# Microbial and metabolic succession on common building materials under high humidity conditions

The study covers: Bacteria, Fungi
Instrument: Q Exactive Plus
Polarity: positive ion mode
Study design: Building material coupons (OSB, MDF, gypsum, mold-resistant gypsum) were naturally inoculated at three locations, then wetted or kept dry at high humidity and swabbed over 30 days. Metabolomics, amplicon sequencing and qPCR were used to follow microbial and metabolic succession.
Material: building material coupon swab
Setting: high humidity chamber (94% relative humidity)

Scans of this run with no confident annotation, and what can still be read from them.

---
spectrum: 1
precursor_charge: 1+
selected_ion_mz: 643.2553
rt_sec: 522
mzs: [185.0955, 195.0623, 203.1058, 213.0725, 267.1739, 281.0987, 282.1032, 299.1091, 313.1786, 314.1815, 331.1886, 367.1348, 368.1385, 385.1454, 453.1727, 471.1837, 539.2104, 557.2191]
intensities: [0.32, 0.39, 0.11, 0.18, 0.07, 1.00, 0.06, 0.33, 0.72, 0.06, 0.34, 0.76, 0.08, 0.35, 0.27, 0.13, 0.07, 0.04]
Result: [M+Na]+ of C28H44O15, probably CC(O)CC(=O)OC(C)CC(=O)OC(C)CC(=O)OC(C)CC(=O)OC(C)CC(=O)OC(C)CC(=O)OC(C)CC(=O)O. Likely class: Carboxylic acids and derivatives. Confidence 0.77.
Peak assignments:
- m/z 557.2191 C24H38NaO13+
- m/z 453.1727 C20H30NaO10+
- m/z 385.1454 C16H26NaO9+
- m/z 367.1348 C16H24NaO8+
- m/z 331.1886 C18H28NaO4+
- m/z 313.1786 C20H25O3+
- m/z 299.1091 C12H20NaO7+
- m/z 281.0987 C12H18NaO6+
- m/z 267.1739 C19H23O+
- m/z 213.0725 C8H14NaO5+
- m/z 203.1058 C13H15O2+
- m/z 195.0623 C8H12NaO4+
- m/z 185.0955 C13H13O+
Chance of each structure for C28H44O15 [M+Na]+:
- CC(O)CC(=O)OC(C)CC(=O)OC(C)CC(=O)OC(C)CC(=O)OC(C)CC(=O)OC(C)CC(=O)OC(C)CC(=O)O (0.77)
- none of these (0.23)

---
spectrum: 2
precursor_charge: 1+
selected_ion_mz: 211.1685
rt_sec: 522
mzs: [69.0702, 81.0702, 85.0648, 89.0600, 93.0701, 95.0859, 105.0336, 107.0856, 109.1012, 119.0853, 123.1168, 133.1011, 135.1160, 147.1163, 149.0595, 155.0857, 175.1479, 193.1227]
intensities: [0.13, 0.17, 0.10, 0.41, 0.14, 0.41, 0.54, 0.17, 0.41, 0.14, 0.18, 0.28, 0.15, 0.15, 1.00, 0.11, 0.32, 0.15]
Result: Ion C13H23O2+, likely [M+H]+ of C13H22O2; structure open. Confidence 0.92.
Peak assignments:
- m/z 175.1479 C13H19+
- m/z 147.1163 C11H15+
- m/z 135.1160 C10H15+
- m/z 133.1011 C10H13+
- m/z 123.1168 C9H15+
- m/z 109.1012 C8H13+
- m/z 107.0856 C8H11+
- m/z 95.0859 C7H11+
- m/z 93.0701 C7H9+
- m/z 85.0648 C5H9O+
- m/z 81.0702 C6H9+
- m/z 69.0702 C5H9+

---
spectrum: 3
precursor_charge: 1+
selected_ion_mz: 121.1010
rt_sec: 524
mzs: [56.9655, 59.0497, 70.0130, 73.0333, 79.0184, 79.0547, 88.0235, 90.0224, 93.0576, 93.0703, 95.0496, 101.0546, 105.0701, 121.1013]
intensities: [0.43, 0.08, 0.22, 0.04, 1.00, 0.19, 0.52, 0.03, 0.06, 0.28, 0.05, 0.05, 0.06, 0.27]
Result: Tentative composition C9H13+. This scan alone may not settle the call. Much of the strong signal is not assigned to this ion.

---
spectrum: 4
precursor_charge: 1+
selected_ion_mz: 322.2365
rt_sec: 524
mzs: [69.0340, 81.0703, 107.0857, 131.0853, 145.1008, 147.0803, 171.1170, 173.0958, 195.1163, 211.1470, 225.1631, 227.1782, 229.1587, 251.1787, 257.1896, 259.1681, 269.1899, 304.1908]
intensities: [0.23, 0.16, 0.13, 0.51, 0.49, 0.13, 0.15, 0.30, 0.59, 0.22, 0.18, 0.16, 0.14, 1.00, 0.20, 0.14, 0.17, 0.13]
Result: Ion C19H32NO3+, likely [M+NH4]+ of C19H28O3; structure open. Confidence 0.78.
Peak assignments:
- m/z 269.1899 C19H25O+
- m/z 259.1681 C17H23O2+
- m/z 257.1896 C18H25O+
- m/z 251.1787 C19H23+
- m/z 229.1587 C16H21O+
- m/z 225.1631 C17H21+
- m/z 211.1470 C16H19+
- m/z 173.0958 C12H13O+
- m/z 171.1170 C13H15+
- m/z 147.0803 C10H11O+
- m/z 145.1008 C11H13+
- m/z 131.0853 C10H11+
- m/z 107.0857 C8H11+
- m/z 81.0703 C6H9+
- m/z 69.0340 C4H5O+
Chance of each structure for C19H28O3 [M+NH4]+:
- 7a hydroxy dhea, CC12CCC3C(C(O)C=C4CC(O)CCC43C)C1CCC2=O (0.34)
- CC12CCC3C(CC=C4C(O)CCCC43CO)C1CCC2=O (0.06)
- CC12CCC3C(CC(O)C4=CCCCC43CO)C1CCC2=O (0.05)
- CC12CC(O)C3C(CC=C4CC(O)CCC43C)C1CCC2=O (0.04)
- none of these (0.51)

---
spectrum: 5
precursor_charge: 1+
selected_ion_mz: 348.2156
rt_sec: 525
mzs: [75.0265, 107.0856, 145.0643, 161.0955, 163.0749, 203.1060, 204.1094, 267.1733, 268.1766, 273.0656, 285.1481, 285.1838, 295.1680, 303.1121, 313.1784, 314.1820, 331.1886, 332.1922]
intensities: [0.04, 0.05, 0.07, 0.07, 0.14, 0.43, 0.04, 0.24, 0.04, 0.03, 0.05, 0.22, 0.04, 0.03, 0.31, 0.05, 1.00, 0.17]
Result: Ion C20H30NO4+, likely [M+NH4]+ of C20H26O4; structure open. Likely class: Prenol lipids. Confidence 0.97.
Peak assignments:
- m/z 313.1784 C20H25O3+
- m/z 285.1838 C19H25O2+
- m/z 285.1481 C18H21O3+
- m/z 267.1733 C19H23O+
- m/z 203.1060 C13H15O2+
- m/z 163.0749 C10H11O2+
- m/z 161.0955 C11H13O+
- m/z 145.0643 C10H9O+
- m/z 107.0856 C8H11+
Chance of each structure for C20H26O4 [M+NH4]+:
- 15-Hydroxy-7-oxodehydroabietic acid, CC(C)(O)c1ccc2c(c1)C(=O)CC1C(C)(C(=O)O)CCCC21C (0.17)
- none of these (0.83)

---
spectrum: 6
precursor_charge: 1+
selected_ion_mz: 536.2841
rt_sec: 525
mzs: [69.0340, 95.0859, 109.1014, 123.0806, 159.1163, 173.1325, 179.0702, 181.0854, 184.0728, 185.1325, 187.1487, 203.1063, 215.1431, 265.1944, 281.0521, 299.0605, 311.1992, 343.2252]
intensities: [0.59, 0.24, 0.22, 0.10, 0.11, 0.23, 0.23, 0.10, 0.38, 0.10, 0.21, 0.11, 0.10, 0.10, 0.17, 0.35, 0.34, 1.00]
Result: Small ions: 173.1325 C13H17+, 159.1163 C12H15+, 123.0806 C8H11O+, 109.1014 C8H13+, 95.0859 C7H11+, 69.0340 C4H5O+.

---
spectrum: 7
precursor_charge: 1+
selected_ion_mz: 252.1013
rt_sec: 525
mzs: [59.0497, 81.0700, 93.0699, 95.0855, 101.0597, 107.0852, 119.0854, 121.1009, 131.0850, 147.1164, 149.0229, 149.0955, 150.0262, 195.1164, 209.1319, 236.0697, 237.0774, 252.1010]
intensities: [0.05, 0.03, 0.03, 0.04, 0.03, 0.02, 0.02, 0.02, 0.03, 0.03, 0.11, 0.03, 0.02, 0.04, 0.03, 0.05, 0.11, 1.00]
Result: Small ions: 131.0850 C10H11+, 119.0854 C9H11+, 101.0597 C5H9O2+, 95.0855 C7H11+, 93.0699 C7H9+, 81.0700 C6H9+, 59.0497 C3H7O+.

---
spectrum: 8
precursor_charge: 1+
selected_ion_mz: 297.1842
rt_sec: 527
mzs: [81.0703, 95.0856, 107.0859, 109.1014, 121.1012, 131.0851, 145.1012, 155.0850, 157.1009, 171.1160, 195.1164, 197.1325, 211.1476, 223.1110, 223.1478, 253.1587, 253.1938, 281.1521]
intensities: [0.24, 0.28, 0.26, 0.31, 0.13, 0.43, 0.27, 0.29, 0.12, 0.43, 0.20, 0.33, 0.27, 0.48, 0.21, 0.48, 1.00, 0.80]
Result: Tentative composition C20H25O2+. Confidence 0.59.
Peak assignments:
- m/z 253.1938 C19H25+
- m/z 253.1587 C18H21O+
- m/z 223.1478 C17H19+
- m/z 223.1110 C16H15O+
- m/z 211.1476 C16H19+
- m/z 197.1325 C15H17+
- m/z 195.1164 C15H15+
- m/z 171.1160 C13H15+
- m/z 157.1009 C12H13+
- m/z 155.0850 C12H11+
- m/z 145.1012 C11H13+
- m/z 131.0851 C10H11+
- m/z 121.1012 C9H13+
- m/z 109.1014 C8H13+
- m/z 107.0859 C8H11+
- m/z 95.0856 C7H11+
- m/z 81.0703 C6H9+

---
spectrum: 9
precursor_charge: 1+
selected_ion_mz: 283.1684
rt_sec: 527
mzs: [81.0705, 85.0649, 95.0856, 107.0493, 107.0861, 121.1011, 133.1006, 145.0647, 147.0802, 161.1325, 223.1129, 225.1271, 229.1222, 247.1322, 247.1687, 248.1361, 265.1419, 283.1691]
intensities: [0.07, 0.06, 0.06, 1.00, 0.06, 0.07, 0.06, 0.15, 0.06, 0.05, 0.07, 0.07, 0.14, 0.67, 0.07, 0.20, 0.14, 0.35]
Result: Tentative composition C19H23O2+. Possibly formed in the source. Confidence 0.83.
Peak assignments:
- m/z 283.1691 C19H23O2+ (precursor)
- m/z 229.1222 C15H17O2+
- m/z 225.1271 C16H17O+
- m/z 161.1325 C12H17+
- m/z 147.0802 C10H11O+
- m/z 145.0647 C10H9O+
- m/z 133.1006 C10H13+
- m/z 121.1011 C9H13+
- m/z 107.0861 C8H11+
- m/z 107.0493 C7H7O+
- m/z 95.0856 C7H11+
- m/z 85.0649 C5H9O+
- m/z 81.0705 C6H9+

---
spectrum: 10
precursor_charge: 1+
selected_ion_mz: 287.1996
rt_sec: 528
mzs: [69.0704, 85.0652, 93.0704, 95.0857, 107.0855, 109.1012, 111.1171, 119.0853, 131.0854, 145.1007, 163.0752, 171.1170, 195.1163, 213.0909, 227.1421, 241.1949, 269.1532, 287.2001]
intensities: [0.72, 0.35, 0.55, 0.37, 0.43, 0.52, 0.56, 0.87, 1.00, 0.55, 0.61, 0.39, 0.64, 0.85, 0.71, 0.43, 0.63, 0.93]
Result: Ion C19H27O2+, likely [M+H]+ of C19H26O2; structure open. Confidence 0.70.
Peak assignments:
- m/z 287.2001 C19H27O2+ (precursor)
- m/z 241.1949 C18H25+
- m/z 227.1421 C16H19O+
- m/z 171.1170 C13H15+
- m/z 163.0752 C10H11O2+
- m/z 145.1007 C11H13+
- m/z 131.0854 C10H11+
- m/z 119.0853 C9H11+
- m/z 111.1171 C8H15+
- m/z 109.1012 C8H13+
- m/z 107.0855 C8H11+
- m/z 95.0857 C7H11+
- m/z 93.0704 C7H9+
- m/z 85.0652 C5H9O+
- m/z 69.0704 C5H9+

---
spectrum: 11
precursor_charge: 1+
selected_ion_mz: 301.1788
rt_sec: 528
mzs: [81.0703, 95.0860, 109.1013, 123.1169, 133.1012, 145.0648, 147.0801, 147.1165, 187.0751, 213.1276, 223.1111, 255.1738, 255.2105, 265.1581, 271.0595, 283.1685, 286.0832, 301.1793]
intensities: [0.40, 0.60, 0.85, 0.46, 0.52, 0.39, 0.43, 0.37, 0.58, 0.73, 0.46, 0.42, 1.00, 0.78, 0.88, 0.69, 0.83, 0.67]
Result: Composition C19H25O3+; not identified further. This scan alone may not settle the call. Confidence 0.93.
Peak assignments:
- m/z 301.1793 C19H25O3+ (precursor)
- m/z 283.1685 C19H23O2+
- m/z 265.1581 C19H21O+
- m/z 255.1738 C18H23O+
- m/z 223.1111 C16H15O+
- m/z 213.1276 C15H17O+
- m/z 187.0751 C12H11O2+
- m/z 147.1165 C11H15+
- m/z 147.0801 C10H11O+
- m/z 145.0648 C10H9O+
- m/z 133.1012 C10H13+
- m/z 123.1169 C9H15+
- m/z 109.1013 C8H13+
- m/z 95.0860 C7H11+
- m/z 81.0703 C6H9+

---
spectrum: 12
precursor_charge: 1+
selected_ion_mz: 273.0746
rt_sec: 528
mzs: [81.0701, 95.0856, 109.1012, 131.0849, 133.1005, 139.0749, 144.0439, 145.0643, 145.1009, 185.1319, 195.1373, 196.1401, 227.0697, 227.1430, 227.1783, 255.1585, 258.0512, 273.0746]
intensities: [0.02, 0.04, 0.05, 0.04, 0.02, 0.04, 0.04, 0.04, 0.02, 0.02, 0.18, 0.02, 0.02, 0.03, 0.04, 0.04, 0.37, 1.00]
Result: Ion C15H13O5+, likely [M+H]+ of C15H12O5; structure open.

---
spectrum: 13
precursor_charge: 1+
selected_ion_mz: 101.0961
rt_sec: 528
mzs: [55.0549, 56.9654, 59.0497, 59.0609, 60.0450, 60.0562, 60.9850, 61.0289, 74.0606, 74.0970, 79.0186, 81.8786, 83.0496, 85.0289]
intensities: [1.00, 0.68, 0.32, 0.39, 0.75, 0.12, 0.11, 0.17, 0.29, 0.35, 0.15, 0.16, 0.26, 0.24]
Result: Tentative composition C6H13O+. Much of the strong signal is not assigned to this ion.

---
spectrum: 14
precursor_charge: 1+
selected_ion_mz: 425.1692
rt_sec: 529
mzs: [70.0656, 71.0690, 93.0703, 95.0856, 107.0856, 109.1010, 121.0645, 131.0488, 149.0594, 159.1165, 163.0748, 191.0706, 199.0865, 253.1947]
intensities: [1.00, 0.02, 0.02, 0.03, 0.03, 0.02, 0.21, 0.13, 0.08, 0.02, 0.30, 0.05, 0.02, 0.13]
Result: Tentative composition C23H25N2O6+. Confidence 0.66.
Peak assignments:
- m/z 191.0706 C11H11O3+
- m/z 163.0748 C10H11O2+
- m/z 149.0594 C9H9O2+
- m/z 131.0488 C9H7O+
- m/z 121.0645 C8H9O+
- m/z 70.0656 C4H8N+

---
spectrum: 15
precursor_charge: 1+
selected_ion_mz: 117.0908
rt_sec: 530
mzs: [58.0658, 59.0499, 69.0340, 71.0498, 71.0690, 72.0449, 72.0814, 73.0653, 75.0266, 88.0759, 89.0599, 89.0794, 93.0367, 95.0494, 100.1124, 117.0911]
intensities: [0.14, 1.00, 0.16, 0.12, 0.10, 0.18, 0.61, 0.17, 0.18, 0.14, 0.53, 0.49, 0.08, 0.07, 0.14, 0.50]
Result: Tentative composition C6H13O2+. Confidence 0.76.
Peak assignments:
- m/z 117.0911 C6H13O2+ (precursor)
- m/z 89.0599 C4H9O2+
- m/z 73.0653 C4H9O+
- m/z 71.0498 C4H7O+
- m/z 69.0340 C4H5O+
- m/z 59.0499 C3H7O+

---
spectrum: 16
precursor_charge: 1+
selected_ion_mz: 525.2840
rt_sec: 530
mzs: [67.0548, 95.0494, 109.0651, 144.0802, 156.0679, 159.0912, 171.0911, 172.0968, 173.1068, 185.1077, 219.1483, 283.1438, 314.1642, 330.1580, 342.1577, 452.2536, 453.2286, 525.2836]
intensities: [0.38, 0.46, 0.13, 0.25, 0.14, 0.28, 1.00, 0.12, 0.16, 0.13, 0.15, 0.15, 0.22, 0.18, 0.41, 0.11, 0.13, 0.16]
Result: Tentative composition C32H37N4O3+. Confidence 0.72.
Peak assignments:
- m/z 525.2836 C32H37N4O3+ (precursor)
- m/z 453.2286 C28H29N4O2+
- m/z 314.1642 C21H20N3+
- m/z 283.1438 C17H19N2O2+
- m/z 219.1483 C13H19N2O+
- m/z 185.1077 C12H13N2+
- m/z 173.1068 C11H13N2+
- m/z 171.0911 C11H11N2+
- m/z 159.0912 C10H11N2+
- m/z 156.0679 C10H8N2+•
- m/z 144.0802 C10H10N+
- m/z 109.0651 C7H9O+
- m/z 95.0494 C6H7O+
- m/z 67.0548 C5H7+

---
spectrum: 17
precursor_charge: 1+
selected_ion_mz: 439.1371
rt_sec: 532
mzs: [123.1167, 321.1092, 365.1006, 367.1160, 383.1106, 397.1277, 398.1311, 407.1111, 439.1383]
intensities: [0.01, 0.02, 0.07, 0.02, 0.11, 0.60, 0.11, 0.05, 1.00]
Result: Tentatively COc1cc2oc(=O)cc(OC)c2c(C)c1-c1c(OC)cc(C)c2c(OC)cc(=O)oc12 or a related isomer (C24H22O8, [M+H]+). Likely class: Coumarins and derivatives. Confidence 0.50.
Peak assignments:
- m/z 439.1383 C24H23O8+ (precursor)
- m/z 407.1111 C23H19O7+
- m/z 397.1277 C22H21O7+
- m/z 383.1106 C21H19O7+
- m/z 365.1006 C21H17O6+
Chance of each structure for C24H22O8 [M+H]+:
- Kotanin, COc1cc(C)c2c(OC)cc(=O)oc2c1-c1c(OC)cc(C)c2c(OC)cc(=O)oc12 (0.30)
- COc1cc2oc(=O)cc(OC)c2c(C)c1-c1c(OC)cc(C)c2c(OC)cc(=O)oc12 (0.04)
- none of these (0.66)

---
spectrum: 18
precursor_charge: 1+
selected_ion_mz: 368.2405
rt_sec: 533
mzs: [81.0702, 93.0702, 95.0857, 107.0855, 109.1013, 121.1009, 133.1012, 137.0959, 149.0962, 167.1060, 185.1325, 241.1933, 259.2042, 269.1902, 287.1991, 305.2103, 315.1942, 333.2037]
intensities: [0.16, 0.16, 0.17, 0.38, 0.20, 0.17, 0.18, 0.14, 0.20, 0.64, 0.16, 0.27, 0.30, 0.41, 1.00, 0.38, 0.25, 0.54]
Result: Tentative composition C20H34NO5+. This ion alone may not settle the call. Confidence 0.85.
Peak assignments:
- m/z 315.1942 C20H27O3+
- m/z 305.2103 C19H29O3+
- m/z 287.1991 C19H27O2+
- m/z 269.1902 C19H25O+
- m/z 185.1325 C14H17+
- m/z 167.1060 C10H15O2+
- m/z 149.0962 C10H13O+
- m/z 137.0959 C9H13O+
- m/z 133.1012 C10H13+
- m/z 121.1009 C9H13+
- m/z 109.1013 C8H13+
- m/z 107.0855 C8H11+
- m/z 95.0857 C7H11+
- m/z 93.0702 C7H9+
- m/z 81.0702 C6H9+

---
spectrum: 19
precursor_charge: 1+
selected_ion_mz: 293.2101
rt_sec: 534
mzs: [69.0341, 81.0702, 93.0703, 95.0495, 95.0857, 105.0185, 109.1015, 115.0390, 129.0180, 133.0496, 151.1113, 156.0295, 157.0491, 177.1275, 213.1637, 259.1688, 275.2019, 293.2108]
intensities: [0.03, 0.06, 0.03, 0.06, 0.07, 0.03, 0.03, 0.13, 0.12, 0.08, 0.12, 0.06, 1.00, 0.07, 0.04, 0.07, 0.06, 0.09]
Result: Composition C18H29O3+; not identified further. This scan alone may not settle the call. Much of the strong signal is not assigned to this ion.

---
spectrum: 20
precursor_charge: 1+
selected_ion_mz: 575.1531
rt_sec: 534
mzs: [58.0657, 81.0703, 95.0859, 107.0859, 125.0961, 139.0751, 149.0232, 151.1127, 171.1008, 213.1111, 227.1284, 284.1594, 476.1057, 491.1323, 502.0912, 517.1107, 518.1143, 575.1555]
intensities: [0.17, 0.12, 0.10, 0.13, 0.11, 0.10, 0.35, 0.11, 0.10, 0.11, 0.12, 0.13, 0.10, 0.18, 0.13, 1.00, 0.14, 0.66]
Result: Ion C31H27O11+, likely [M+H]+ of C31H26O11; structure open. Likely class: Naphthopyrans. This scan alone may not settle the call. Confidence 0.89.
Peak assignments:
- m/z 575.1555 C31H27O11+ (precursor)
- m/z 517.1107 C28H21O10+
- m/z 491.1323 C27H23O9+
- m/z 213.1111 C11H17O4+
- m/z 171.1008 C9H15O3+
- m/z 149.0232 C8H5O3+
- m/z 139.0751 C8H11O2+
- m/z 125.0961 C8H13O+
- m/z 107.0859 C8H11+
- m/z 95.0859 C7H11+
- m/z 81.0703 C6H9+

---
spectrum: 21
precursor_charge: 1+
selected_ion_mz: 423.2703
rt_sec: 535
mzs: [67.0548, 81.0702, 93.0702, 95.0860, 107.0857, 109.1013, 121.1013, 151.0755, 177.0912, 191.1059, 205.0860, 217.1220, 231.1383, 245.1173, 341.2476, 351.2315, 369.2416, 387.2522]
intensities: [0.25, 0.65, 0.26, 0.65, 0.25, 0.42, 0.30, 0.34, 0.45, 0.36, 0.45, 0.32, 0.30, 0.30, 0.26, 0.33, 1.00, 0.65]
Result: Small ions: 151.0755 C9H11O2+, 121.1013 C9H13+, 109.1013 C8H13+, 107.0857 C8H11+, 95.0860 C7H11+, 93.0702 C7H9+, 81.0702 C6H9+, 67.0548 C5H7+.

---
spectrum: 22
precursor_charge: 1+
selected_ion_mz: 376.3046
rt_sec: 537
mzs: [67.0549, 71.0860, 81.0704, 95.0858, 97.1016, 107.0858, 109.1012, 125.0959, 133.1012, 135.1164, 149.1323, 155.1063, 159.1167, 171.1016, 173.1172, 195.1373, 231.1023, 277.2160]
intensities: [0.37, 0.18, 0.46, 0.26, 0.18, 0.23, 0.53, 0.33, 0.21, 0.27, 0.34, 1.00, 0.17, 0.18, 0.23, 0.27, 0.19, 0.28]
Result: Ion C20H42NO5+, likely [M+NH4]+ of C20H38O5; structure open. Confidence 0.86.
Peak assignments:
- m/z 277.2160 C18H29O2+
- m/z 195.1373 C12H19O2+
- m/z 173.1172 C9H17O3+
- m/z 171.1016 C9H15O3+
- m/z 159.1167 C12H15+
- m/z 155.1063 C9H15O2+
- m/z 149.1323 C11H17+
- m/z 135.1164 C10H15+
- m/z 133.1012 C10H13+
- m/z 125.0959 C8H13O+
- m/z 109.1012 C8H13+
- m/z 107.0858 C8H11+
- m/z 97.1016 C7H13+
- m/z 95.0858 C7H11+
- m/z 81.0704 C6H9+
- m/z 71.0860 C5H11+
- m/z 67.0549 C5H7+

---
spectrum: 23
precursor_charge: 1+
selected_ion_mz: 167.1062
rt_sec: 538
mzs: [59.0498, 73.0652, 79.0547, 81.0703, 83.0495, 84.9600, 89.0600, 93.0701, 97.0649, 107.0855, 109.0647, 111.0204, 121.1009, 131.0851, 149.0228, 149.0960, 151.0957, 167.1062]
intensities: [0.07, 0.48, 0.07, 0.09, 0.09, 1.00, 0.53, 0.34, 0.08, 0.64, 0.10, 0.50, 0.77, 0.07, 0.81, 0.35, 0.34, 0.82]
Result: Ion C10H15O2+, likely [M+H]+ of C10H14O2; structure open. Confidence 0.80.
Peak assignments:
- m/z 167.1062 C10H15O2+ (precursor)
- m/z 149.0960 C10H13O+
- m/z 131.0851 C10H11+
- m/z 121.1009 C9H13+
- m/z 109.0647 C7H9O+
- m/z 107.0855 C8H11+
- m/z 97.0649 C6H9O+
- m/z 93.0701 C7H9+
- m/z 83.0495 C5H7O+
- m/z 81.0703 C6H9+
- m/z 79.0547 C6H7+
- m/z 73.0652 C4H9O+
- m/z 59.0498 C3H7O+
Chance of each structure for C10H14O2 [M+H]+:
- C=C(C)C1CC(=O)C2(C)OC2C1 (0.35)
- Nepetalactone, CC1=COC(=O)C2C(C)CCC12 (0.11)
- Wine lactone, CC1=CC2OC(=O)C(C)C2CC1 (0.07)
- none of these (0.47)

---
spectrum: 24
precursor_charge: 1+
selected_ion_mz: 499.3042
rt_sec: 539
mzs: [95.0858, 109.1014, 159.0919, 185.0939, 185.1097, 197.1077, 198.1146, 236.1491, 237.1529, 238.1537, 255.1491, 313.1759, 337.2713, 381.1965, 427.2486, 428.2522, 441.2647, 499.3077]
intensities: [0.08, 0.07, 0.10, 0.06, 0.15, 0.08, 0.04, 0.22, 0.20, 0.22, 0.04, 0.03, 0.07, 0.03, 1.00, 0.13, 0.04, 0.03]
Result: Tentative composition C30H43O6+. This spectrum alone may not be enough to confirm it.

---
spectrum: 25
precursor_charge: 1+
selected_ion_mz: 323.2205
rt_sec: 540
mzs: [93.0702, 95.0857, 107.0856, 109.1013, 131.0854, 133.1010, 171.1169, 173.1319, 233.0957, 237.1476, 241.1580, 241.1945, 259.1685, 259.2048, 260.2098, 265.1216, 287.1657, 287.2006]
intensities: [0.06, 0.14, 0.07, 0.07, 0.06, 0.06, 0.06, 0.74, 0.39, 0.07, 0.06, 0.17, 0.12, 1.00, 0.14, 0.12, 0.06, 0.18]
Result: Ion C19H31O4+, likely [M+H]+ of C19H30O4; structure open. Confidence 0.78.
Peak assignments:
- m/z 287.2006 C19H27O2+
- m/z 259.2048 C18H27O+
- m/z 259.1685 C17H23O2+
- m/z 241.1945 C18H25+
- m/z 241.1580 C17H21O+
- m/z 237.1476 C14H21O3+
- m/z 173.1319 C13H17+
- m/z 171.1169 C13H15+
- m/z 133.1010 C10H13+
- m/z 131.0854 C10H11+
- m/z 109.1013 C8H13+
- m/z 107.0856 C8H11+
- m/z 95.0857 C7H11+
- m/z 93.0702 C7H9+
